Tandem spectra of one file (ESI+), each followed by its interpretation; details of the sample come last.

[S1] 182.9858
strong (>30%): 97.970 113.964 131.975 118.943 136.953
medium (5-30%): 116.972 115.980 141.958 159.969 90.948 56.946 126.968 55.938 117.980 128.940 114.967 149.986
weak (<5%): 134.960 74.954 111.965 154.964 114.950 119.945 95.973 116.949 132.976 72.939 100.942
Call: Reads as inorganic or metal-containing ion. tR 804 s.

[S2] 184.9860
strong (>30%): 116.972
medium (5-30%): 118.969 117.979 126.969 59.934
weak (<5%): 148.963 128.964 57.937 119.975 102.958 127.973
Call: Reads as inorganic or metal-containing ion. tR 711 s.

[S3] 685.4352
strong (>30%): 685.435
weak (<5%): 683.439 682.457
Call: Ion formula C42H63NaO4P+; adduct and structure open. This ion alone may not settle the call. tR 705 s.

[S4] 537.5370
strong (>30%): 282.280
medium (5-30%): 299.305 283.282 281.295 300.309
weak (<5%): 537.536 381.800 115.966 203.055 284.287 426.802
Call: Tentatively N-[2-(hexadecanoylamino)ethyl]hexadecanamide, CCCCCCCCCCCCCCCC(=O)NCCNC(=O)CCCCCCCCCCCCCCC or a related isomer (C34H68N2O2, [M+H]+). Likely class: Fatty Acyls. tR 715 s.
Peak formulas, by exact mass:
  m/z 282.280 C18H36NO+
  m/z 537.536 precursor
Possible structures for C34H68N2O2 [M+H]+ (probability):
  N-[2-(hexadecanoylamino)ethyl]hexadecanamide, CCCCCCCCCCCCCCCC(=O)NCCNC(=O)CCCCCCCCCCCCCCC 65%
  not listed 35%

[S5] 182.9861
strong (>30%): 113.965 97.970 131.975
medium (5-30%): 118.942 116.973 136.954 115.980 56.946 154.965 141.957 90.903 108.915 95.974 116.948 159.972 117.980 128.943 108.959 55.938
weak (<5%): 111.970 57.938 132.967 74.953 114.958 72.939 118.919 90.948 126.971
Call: Reads as inorganic or metal-containing ion. tR 809 s.

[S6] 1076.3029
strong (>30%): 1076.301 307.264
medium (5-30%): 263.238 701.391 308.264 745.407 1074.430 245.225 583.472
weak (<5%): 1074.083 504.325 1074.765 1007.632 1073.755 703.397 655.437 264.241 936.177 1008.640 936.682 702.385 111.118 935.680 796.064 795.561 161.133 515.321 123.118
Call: Low-mass fragments fit 161.133 C12H17+, 111.118 C8H15+. No confident formula. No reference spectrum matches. tR 772 s.

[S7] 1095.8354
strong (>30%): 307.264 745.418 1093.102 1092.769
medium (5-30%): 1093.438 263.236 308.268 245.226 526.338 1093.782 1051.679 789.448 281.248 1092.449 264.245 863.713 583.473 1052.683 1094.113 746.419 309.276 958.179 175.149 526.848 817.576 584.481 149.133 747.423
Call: Low-mass fragments fit 149.133 C11H17+. No confident formula. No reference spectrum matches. tR 733 s.

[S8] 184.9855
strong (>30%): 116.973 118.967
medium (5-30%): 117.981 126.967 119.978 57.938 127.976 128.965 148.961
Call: Reads as inorganic or metal-containing ion. tR 774 s.

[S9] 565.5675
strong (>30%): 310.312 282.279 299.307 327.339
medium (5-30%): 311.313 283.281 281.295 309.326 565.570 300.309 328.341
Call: Best ion formula, uncertain: C36H73N2O2+. This spectrum alone may not be enough to confirm it. tR 786 s.
Peak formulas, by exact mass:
  m/z 281.295 C18H37N2+
  m/z 299.307 C18H39N2O+
  m/z 310.312 C20H40NO+
  m/z 327.339 C20H43N2O+
  m/z 565.570 precursor
Possible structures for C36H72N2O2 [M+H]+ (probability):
  N-[2-(hexadecanoylamino)ethyl]octadecanamide, CCCCCCCCCCCCCCCCCC(=O)NCCNC(=O)CCCCCCCCCCCCCCC 11%
  CCCCCCCCCCCCCCCC(=O)NCCN(CC)C(=O)CCCCCCCCCCCCCCC (in silico) 5%
  not listed 84%

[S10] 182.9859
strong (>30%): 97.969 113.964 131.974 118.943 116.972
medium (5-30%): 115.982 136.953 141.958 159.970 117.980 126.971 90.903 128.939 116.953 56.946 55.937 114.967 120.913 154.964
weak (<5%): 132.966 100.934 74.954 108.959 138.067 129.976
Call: Reads as inorganic or metal-containing ion. tR 808 s.

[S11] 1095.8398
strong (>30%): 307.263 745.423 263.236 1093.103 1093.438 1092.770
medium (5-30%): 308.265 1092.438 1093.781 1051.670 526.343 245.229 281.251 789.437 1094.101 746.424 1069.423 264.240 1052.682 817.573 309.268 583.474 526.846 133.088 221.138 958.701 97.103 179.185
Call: No confident formula. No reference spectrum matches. tR 772 s.

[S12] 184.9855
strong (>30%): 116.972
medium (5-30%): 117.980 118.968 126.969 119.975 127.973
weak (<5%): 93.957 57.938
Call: Reads as inorganic or metal-containing ion. tR 740 s.

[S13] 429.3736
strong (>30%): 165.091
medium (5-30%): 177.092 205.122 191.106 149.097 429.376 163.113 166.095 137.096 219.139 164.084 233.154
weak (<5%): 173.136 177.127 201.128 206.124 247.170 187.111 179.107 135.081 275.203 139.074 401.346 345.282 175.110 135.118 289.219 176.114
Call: Likely formula C29H48O2 ([M+H]+, ion C29H49O2+). Likely class: Prenol lipids. tR 794 s.
Peak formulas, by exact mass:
  m/z 137.096 C9H13O+
  m/z 149.097 C10H13O+
  m/z 163.113 C11H15O+
  m/z 165.091 C10H13O2+
  m/z 177.092 C11H13O2+
  m/z 191.106 C12H15O2+
  m/z 205.122 C13H17O2+
  m/z 219.139 C14H19O2+
  m/z 233.154 C15H21O2+
  m/z 429.376 precursor
Possible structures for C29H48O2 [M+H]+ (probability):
  C=C(C)CCCC(C)CCCC(C)CCCC1(C)CCc2c(C)c(O)c(C)c(C)c2O1 30%
  C=C(C)C(CCC(C)CCCC(C)C)CCC1(C)CCc2c(C)c(O)c(C)c(C)c2O1 3%
  not listed 67%

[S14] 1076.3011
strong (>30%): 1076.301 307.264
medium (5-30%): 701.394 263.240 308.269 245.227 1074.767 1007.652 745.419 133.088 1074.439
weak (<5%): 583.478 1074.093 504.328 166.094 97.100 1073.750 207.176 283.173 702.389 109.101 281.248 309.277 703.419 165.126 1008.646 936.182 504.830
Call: Low-mass fragments fit 109.101 C8H13+. No confident formula. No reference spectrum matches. tR 740 s.

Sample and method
Source given for the study: food metagenome
Mass spectrometer: maXis
This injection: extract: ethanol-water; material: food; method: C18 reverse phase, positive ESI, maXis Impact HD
Data set: GFOP - Food - Plate1-26;28
Accession: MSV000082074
